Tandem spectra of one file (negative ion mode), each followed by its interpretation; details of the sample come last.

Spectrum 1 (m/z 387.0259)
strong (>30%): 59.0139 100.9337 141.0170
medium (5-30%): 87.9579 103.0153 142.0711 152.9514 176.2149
Probably not a sample metabolite as such: salt cluster ion, C10H15O10Na4-. The spectrum may be mixed. It comes off at 22.3 min. Collision energy 30.

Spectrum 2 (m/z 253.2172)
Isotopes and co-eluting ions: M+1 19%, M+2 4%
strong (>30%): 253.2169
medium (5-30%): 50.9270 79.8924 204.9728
Best ion formula, uncertain: C16H29O2-. This scan alone may not settle the call. It comes off at 22.3 min. Collision energy 30.

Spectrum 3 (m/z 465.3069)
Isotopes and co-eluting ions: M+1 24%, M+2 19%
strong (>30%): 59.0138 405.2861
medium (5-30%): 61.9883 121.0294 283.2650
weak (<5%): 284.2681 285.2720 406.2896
Neutral losses: C2H4O2 to 405.2861. Ranked ion formulas (unconfirmed): C23H45O9- (59% of fragment height). Under C23H45O9-: main product ions: 405.2861 C21H41O7-, 283.2650 C18H35O2-, 121.0294 C7H5O2-, 59.0138 C2H3O2-. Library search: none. It comes off at 22.3 min. Collision energy 30.

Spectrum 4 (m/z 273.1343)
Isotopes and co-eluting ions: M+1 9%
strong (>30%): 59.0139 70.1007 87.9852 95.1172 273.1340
Best ion formula, uncertain: C13H21O6-. This scan alone may not settle the call. It comes off at 22.3 min. Collision energy 30.

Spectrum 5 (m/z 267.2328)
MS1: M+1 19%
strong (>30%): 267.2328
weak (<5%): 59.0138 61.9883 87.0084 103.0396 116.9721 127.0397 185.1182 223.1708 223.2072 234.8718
Best ion formula, uncertain: C17H31O2-. It comes off at 22.3 min. Collision energy 30.

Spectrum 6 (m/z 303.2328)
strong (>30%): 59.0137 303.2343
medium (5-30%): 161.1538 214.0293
The ion is C20H31O2-. This scan alone may not settle the call. The spectrum may be mixed. It comes off at 22.3 min. Collision energy 30.
Peaks: 59.0137 C2H3O2-; 161.1538 C9H21O2-; 303.2343 C20H31O2- (precursor)

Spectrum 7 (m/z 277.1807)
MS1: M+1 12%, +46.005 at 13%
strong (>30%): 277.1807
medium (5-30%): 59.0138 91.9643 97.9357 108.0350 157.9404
Best ion formula, uncertain: C17H25O3-. It comes off at 22.3 min. Collision energy 30.

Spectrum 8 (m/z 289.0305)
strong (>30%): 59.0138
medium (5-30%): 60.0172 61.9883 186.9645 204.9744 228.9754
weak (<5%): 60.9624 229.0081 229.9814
Ranked ion formulas (unconfirmed): C9H9N2O9- (49% of fragment height). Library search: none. The spectrum may be mixed. It comes off at 22.3 min. Collision energy 30.

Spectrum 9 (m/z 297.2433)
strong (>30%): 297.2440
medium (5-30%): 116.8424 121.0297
The ion is C18H33O3-. This scan alone may not settle the call. The spectrum may be mixed. It comes off at 22.3 min. Collision energy 30.

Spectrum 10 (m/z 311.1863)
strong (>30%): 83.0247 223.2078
The ion is C17H27O5-. This scan alone may not settle the call. The spectrum may be mixed. It comes off at 22.3 min. Collision energy 30.

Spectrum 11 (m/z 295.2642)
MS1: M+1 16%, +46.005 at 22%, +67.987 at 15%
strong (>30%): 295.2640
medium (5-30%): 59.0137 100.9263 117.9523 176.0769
Best ion formula, uncertain: C19H35O2-. This scan alone may not settle the call. It comes off at 22.3 min. Collision energy 30.

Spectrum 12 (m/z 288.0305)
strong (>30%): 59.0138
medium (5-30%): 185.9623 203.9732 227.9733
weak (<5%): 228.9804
Ranked ion formulas (unconfirmed): C7H15NO7PS- (91% of fragment height). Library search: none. The spectrum may be mixed. It comes off at 22.3 min. Collision energy 30.

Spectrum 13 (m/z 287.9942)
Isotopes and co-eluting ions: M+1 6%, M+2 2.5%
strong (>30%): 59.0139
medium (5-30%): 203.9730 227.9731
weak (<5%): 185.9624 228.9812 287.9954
Neutral losses: C2H4O2 to 227.9731. Ranked ion formulas (unconfirmed): C8H8N3O5P2- (100% of fragment height); C6H11NO8PS- (96% of fragment height). Top candidate: [M-H]- of C8H9N3O5P2. Under C8H8N3O5P2-: peaks explained: 227.9731 C6H4N3O3P2-, 203.9730 C4H4N3O3P2-, 59.0139 C2H3O2-. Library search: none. It comes off at 22.3 min. Collision energy 30.

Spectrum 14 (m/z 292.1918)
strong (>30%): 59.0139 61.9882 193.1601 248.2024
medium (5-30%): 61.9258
Best ion formula, uncertain: C17H26NO3-. Another ion of the same compound would help confirm this. The spectrum may be mixed. It comes off at 22.3 min. Collision energy 30.
Peaks: 59.0139 C2H3O2-; 193.1601 C13H21O-; 248.2024 C16H26NO-

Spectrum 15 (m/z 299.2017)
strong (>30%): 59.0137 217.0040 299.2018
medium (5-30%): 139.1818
Best ion formula, uncertain: C20H27O2-. This scan alone may not settle the call. The spectrum may be mixed. It comes off at 22.3 min. Collision energy 30.

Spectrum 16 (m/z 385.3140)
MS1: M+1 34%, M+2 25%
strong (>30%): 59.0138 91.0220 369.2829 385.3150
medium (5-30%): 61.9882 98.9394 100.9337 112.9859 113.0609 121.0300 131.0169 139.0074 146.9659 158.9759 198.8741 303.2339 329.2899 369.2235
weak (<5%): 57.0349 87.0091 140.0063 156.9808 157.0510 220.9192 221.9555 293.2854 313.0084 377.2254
Ranked ion formulas (unconfirmed): C23H45O2S- (43% of fragment height). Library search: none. It comes off at 22.3 min. Collision energy 30.

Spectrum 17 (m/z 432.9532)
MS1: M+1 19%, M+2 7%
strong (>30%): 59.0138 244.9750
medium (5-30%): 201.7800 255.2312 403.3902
Likely inorganic or metal-containing ion. This scan alone may not settle the call. It comes off at 22.3 min. Collision energy 30.

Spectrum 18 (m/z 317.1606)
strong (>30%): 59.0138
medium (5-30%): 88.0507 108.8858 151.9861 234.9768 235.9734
Best ion formula, uncertain: C15H25O7-. This scan alone may not settle the call. Some main peaks are unassigned, so the spectrum may be mixed. The spectrum may be mixed. It comes off at 22.3 min. Collision energy 30.

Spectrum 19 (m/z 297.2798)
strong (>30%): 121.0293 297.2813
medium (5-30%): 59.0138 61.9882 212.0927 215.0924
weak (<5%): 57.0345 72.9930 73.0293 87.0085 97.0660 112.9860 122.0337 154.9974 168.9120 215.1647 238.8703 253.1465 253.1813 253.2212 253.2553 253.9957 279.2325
The ion is C19H37O2-. The spectrum may be mixed. It comes off at 22.3 min. Collision energy 30.

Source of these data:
Organism: Caenorhabditis elegans
Instrument: Thermo Orbitrap ID-X Tribrid
Study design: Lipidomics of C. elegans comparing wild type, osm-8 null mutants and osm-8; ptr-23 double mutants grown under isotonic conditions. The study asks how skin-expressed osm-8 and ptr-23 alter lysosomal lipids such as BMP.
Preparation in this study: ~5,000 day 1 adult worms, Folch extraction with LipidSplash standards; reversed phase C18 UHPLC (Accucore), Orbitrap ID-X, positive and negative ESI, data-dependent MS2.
Material: whole worms (day 1 adults)
Genotype: wild type
Time: day 1 adult
Medium: NGM plates with OP50, 51 mM NaCl
Method: negative mode lipidomics, C18
Project: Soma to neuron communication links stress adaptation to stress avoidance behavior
